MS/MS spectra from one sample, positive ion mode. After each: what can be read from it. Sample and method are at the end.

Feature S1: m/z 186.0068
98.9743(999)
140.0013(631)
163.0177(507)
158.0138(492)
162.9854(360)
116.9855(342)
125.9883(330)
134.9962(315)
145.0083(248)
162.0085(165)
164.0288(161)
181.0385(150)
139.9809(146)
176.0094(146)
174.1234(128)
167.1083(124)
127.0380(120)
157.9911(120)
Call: Probably not a sample metabolite as such: calcium adduct ion, CaC6H7N2ONa+. (p = 0.91). Eluted at 115 s.

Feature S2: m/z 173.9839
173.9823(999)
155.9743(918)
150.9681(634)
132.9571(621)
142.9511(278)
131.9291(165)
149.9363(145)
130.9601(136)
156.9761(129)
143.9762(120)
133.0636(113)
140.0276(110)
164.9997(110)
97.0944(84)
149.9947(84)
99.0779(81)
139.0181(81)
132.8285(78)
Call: Likely inorganic or metal-containing ion. (p = 0.80). Eluted at 115 s.

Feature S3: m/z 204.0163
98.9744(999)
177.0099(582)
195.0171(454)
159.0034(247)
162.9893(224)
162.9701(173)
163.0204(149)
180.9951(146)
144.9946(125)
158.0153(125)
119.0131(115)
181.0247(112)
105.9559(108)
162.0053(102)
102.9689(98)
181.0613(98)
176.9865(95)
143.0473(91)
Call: Neutral losses: C2H2O to 162.0053. Eluted at 115 s.

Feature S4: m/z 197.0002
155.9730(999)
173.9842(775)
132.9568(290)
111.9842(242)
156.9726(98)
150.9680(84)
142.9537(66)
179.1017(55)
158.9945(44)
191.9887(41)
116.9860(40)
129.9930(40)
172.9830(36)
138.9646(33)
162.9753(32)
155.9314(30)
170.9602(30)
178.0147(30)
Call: Likely inorganic or metal-containing ion. (p = 0.80). Eluted at 116 s.

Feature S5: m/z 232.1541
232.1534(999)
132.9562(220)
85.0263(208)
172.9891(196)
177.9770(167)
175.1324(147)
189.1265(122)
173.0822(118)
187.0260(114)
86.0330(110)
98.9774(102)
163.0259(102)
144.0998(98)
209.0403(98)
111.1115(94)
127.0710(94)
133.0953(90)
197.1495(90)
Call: Tentative composition C11H22NO4+. Eluted at 117 s.

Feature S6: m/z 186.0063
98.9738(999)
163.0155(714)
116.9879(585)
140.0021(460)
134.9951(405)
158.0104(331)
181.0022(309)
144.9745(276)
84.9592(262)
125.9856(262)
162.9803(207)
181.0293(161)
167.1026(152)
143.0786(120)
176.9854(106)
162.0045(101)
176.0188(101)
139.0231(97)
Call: Probably not a sample metabolite as such: calcium adduct ion, CaC6H7N2ONa+. (p = 0.81). Eluted at 118 s.

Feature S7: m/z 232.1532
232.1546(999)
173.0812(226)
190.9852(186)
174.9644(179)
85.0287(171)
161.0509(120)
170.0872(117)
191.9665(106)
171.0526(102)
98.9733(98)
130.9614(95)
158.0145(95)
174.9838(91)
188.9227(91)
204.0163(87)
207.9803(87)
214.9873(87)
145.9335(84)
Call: Composition C11H22NO4+; not identified further. A better scan would help confirm this. Eluted at 119 s.

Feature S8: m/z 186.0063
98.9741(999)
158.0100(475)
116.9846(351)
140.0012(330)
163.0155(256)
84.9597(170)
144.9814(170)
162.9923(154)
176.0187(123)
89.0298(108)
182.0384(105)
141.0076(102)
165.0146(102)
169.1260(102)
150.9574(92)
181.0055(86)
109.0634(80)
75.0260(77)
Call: Probably not a sample metabolite as such: calcium adduct ion, CaC6H7N2ONa+. (p = 0.91). Eluted at 119 s.

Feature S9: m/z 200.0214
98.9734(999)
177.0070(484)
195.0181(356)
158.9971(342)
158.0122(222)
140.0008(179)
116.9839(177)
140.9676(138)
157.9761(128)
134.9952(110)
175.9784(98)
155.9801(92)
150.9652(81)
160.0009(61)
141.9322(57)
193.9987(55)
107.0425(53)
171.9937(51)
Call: Probably not a sample metabolite as such: calcium adduct ion, CaC6H10NO4+. (p = 0.97). Eluted at 122 s.

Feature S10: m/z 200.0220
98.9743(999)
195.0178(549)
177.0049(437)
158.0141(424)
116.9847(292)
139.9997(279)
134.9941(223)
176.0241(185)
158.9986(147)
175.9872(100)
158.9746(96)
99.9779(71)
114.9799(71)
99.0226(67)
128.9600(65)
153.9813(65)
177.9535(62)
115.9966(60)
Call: Probably not a sample metabolite as such: calcium adduct ion, CaC6H10NO4+. (p = 0.97). Eluted at 123 s.

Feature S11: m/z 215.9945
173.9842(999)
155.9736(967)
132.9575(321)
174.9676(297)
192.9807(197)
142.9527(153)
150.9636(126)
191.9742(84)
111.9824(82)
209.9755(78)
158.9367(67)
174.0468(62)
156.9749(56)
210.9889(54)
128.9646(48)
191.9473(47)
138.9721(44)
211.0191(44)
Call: Likely inorganic or metal-containing ion. (p = 0.80). Eluted at 128 s.

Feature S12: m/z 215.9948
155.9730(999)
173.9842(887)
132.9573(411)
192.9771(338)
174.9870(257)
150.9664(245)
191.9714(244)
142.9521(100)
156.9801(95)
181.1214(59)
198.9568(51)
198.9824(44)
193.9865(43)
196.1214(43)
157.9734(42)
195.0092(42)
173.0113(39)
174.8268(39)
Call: Likely inorganic or metal-containing ion. (p = 0.80). Eluted at 129 s.

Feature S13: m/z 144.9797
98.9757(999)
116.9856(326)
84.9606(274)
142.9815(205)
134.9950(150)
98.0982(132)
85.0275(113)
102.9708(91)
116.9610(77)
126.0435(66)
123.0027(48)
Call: Likely inorganic or metal-containing ion. (p = 0.80). Eluted at 130 s.

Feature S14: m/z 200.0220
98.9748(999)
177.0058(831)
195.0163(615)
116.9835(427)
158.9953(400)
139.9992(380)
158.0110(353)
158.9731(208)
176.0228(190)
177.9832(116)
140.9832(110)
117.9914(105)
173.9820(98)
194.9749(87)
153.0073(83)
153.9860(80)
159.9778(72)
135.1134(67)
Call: Probably not a sample metabolite as such: calcium adduct ion, CaC6H10NO4+. (p = 0.97). Eluted at 130 s.

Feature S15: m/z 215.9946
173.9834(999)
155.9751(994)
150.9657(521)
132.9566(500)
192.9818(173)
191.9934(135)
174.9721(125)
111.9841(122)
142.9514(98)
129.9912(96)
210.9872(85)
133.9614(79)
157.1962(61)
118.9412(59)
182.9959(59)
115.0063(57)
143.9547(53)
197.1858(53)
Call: Likely inorganic or metal-containing ion. (p = 0.80). Eluted at 131 s.

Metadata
Source: Mus musculus
Acquired on: maXis
Sample metadata: health: autism spectrum disorder model
Data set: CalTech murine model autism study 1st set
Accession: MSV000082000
